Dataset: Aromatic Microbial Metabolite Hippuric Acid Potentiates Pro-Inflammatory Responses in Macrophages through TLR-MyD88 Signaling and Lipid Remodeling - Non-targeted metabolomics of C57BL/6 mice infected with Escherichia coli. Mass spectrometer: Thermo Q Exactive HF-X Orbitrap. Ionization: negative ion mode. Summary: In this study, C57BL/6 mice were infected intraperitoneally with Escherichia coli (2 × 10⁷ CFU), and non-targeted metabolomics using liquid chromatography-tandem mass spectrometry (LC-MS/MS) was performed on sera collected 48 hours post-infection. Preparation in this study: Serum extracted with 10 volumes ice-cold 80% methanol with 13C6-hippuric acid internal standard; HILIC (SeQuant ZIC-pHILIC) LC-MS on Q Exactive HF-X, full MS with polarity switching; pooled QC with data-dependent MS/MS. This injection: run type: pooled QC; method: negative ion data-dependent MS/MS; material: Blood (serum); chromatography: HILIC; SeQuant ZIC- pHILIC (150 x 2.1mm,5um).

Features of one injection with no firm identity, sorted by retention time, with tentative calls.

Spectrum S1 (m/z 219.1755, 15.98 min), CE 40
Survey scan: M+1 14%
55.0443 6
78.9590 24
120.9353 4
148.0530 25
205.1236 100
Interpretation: Tentative composition C15H23O-. Much of the strong signal is not assigned to this ion.

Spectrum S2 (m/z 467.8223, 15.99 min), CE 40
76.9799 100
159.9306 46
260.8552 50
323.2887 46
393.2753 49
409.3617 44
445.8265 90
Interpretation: Reads as inorganic or metal-containing ion. Estimated probability 0.65.

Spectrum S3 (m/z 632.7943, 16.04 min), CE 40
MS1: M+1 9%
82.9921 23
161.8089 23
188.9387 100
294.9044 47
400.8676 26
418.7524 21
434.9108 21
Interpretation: Reads as inorganic or metal-containing ion. Estimated probability 0.65.

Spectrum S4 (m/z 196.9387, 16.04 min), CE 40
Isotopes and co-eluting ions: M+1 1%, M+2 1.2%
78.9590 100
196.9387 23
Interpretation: [M+Na-2H]- of CH6O6P2, probably Medronic acid, O=P(O)(O)CP(=O)(O)O. Likely class: Organic phosphonic acids and derivatives. Another ion of the same compound would help confirm this. Estimated probability 0.76.
Peak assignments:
- m/z 196.9387 precursor
- m/z 78.9590 O3P- metaphosphate

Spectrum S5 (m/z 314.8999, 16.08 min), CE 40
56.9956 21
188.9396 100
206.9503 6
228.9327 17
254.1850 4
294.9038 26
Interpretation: Reads as inorganic or metal-containing ion. Estimated probability 0.80.

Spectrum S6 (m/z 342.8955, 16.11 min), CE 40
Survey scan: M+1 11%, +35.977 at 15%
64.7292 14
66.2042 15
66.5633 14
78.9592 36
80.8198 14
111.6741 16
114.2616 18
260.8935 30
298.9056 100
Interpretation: Reads as inorganic or metal-containing ion. Estimated probability 0.80.

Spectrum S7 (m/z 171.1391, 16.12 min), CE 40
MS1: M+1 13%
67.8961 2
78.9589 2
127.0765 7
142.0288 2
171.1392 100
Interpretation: Ion C10H19O2-, likely [M-H]- of C10H20O2; structure open. Estimated probability 0.86.
Peak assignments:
- m/z 171.1392 precursor
- m/z 127.0765 C7H11O2- (C3H8 lost)

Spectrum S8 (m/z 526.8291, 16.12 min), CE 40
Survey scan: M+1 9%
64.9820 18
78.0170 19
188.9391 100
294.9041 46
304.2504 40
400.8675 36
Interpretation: Reads as inorganic or metal-containing ion. Estimated probability 0.65.
